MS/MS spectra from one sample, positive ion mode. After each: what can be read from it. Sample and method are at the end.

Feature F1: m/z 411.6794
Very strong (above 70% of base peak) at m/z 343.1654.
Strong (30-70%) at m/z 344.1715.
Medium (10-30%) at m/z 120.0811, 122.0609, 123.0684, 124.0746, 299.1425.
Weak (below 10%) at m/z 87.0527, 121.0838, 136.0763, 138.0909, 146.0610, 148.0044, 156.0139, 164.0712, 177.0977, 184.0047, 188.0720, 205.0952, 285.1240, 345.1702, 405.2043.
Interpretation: Fragments with one fitting formula: 136.0763 C8H10NO+, 120.0811 C8H10N+. Possible markers: 120.0811 (phenylalanine immonium). Formula: undetermined. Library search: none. Retention time: 251 s.

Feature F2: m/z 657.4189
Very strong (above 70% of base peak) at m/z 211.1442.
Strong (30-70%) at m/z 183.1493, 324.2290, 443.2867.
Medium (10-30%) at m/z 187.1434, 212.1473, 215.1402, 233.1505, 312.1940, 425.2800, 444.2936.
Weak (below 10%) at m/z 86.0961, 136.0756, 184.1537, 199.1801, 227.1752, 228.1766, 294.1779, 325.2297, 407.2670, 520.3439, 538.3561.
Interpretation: Tentative composition C31H57N6O9+. Estimated probability 0.64. Retention time: 257 s.
Chance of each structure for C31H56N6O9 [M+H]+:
CCC(C)C(N)C(=O)N1CCCC1C(=O)NC(CC(C)C)C(=O)NC(C(=O)NC(C(=O)NC(C(=O)O)C(C)CC)C(C)O)C(C)O (in silico) 0.12
something else 0.88
Assigned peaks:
86.0961: C5H12N+
136.0756: C8H10NO+
183.1493: C10H19N2O+
187.1434: C9H19N2O2+
199.1801: C11H23N2O+
211.1442: C11H19N2O2+
227.1752: C12H23N2O2+
294.1779: C10H24N5O5+
324.2290: C17H30N3O3+
443.2867: C21H39N4O6+

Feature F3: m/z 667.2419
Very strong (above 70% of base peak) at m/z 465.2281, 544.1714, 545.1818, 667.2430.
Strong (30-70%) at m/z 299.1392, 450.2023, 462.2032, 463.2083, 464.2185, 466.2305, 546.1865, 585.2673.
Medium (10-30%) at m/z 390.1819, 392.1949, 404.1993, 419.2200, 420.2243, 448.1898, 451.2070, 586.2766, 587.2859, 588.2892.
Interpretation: Mass differences fit SO3 to 587.2859. Formula: undetermined. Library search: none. Retention time: 264 s.

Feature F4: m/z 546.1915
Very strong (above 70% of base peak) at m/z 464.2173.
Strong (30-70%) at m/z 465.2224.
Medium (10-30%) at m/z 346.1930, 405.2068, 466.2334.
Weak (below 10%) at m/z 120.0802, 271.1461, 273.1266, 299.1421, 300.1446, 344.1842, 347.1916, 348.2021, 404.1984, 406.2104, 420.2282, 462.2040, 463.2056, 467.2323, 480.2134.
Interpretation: Mass differences fit SO3 to 466.2334. Fragments with one fitting formula: 120.0802 C8H10N+. Formula: undetermined. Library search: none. Retention time: 276 s.

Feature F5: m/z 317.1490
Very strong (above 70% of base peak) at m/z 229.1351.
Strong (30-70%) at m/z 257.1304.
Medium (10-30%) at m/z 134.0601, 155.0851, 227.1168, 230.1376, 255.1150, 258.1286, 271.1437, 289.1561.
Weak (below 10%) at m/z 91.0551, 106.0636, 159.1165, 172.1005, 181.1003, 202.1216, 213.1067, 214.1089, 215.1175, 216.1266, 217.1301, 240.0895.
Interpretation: C17H21N2O4+; most likely C17H20N2O4 as [M+H]+. No structure assigned. Retention time: 305 s.

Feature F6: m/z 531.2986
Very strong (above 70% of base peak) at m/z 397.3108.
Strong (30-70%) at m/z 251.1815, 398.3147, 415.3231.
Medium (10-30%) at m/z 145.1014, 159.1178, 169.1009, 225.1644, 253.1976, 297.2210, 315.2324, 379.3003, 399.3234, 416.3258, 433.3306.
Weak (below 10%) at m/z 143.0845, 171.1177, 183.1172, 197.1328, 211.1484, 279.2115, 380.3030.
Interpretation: The ion is C27H47O8S+. Retention time: 312 s.

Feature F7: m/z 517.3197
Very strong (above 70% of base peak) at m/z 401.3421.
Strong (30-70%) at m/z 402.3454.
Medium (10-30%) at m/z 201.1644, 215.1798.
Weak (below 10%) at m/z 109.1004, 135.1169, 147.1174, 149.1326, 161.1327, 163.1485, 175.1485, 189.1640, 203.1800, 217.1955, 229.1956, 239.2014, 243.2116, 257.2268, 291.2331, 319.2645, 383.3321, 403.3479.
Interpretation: C27H49O7S+; most likely C27H48O7S as [M+H]+. No structure assigned. Retention time: 359 s.

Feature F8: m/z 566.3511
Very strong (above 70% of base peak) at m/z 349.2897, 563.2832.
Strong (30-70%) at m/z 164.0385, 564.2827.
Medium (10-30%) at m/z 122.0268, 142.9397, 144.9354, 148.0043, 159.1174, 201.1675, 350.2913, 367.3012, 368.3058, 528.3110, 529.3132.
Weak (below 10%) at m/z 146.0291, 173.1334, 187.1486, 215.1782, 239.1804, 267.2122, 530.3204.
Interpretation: Fragments with one fitting formula: 159.1174 C12H15+. Formula: undetermined. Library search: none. Retention time: 369 s.

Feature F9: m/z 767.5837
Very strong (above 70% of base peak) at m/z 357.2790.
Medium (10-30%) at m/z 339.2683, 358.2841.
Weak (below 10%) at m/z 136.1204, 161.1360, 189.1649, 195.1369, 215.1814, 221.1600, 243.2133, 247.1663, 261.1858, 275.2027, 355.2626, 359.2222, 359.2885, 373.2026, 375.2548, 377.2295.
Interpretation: Tentatively CC(CCC(=O)OC1CCC2(C)C(CCC3C2CC(O)C2(C)C(C(C)CCC(=O)O)CCC32)C1)C1CCC2C3CCC4CC(O)CCC4(C)C3CC(O)C12C or a related isomer (C48H78O7, [M+H]+). Estimated probability 0.52. Retention time: 381 s.
Chance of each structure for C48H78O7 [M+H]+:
CC(CCC(=O)OC1CCC2(C)C(C1)CC(O)C1C2CCC2(C)C(C(C)CCC(=O)O)CCC12)C1CCC2C3C(O)CC4CC(O)CCC4(C)C3CCC12C 0.12
CC(CCC(=O)OC1CCC2(C)C(CCC3C2CC(O)C2(C)C(C(C)CCC(=O)O)CCC32)C1)C1CCC2C3CCC4CC(O)CCC4(C)C3CC(O)C12C 0.08
CC(CCC(=O)O)C1CCC2C3C(O)CC4CC(OC(=O)CCC(C)C5CCC6C7CCC8CC(O)CCC8(C)C7CC(O)C56C)CCC4(C)C3CCC12C 0.03
CC(CCC(=O)OC1CCC2(C)C(C1)CC(O)C1C2CCC2(C)C(C(C)CCC(=O)O)CCC12)C1CCC2C3CC(O)C4CC(O)CCC4(C)C3CCC12C 0.03
CC(CCC(=O)OC1CC2CC(O)CCC2(C)C2CCC3(C)C(C(C)CCC(=O)O)CCC3C12)C1CCC2C3C(O)CC4CC(O)CCC4(C)C3CCC12C 0.03
something else 0.71
Assigned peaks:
339.2683: C24H35O+
357.2790: C24H37O2+

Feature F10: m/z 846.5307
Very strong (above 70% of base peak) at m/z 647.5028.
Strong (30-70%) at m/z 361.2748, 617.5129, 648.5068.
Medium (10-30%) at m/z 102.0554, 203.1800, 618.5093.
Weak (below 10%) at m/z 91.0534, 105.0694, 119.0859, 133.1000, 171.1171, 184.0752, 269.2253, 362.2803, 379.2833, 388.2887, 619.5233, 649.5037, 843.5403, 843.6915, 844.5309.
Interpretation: Tentative composition C47H77NO10P+. Estimated probability 0.65. Retention time: 596 s.
Chance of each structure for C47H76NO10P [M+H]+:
CCCCCC=CCC=CCC=CCC=CCCCC(=O)OCC(COP(=O)(O)OCCNCC(=O)O)OC(=O)CCCC=CCC=CCC=CCC=CCCCCC (in silico) 0.11
something else 0.89
Assigned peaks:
91.0534: C7H7+
102.0554: C4H8NO2+
105.0694: C8H9+
119.0859: C9H11+
171.1171: C13H15+
184.0752: C12H10NO+
203.1800: C15H23+
269.2253: C20H29+
361.2748: C23H37O3+
379.2833: C23H39O4+
617.5129: C39H69O5+
618.5093: C38H68NO5+
649.5037: C39H69O7+

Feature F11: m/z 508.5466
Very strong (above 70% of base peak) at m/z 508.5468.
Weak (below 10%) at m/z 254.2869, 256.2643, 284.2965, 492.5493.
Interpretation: C34H70NO+; most likely C34H69NO as [M+H]+. No structure assigned. Retention time: 639 s.

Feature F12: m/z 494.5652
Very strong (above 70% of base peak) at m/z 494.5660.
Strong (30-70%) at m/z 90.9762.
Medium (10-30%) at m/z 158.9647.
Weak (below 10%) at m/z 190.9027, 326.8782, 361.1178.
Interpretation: Likely inorganic or metal-containing ion. Estimated probability 0.65. Retention time: 684 s.

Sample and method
Species: Kyphosus vaigiensis
MS platform: maXis
Preparation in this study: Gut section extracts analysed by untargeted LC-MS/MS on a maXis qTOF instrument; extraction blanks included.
Run details: treatment: Gracilaria diet; setting: farmed; material: gut (foregut or midgut)
Project: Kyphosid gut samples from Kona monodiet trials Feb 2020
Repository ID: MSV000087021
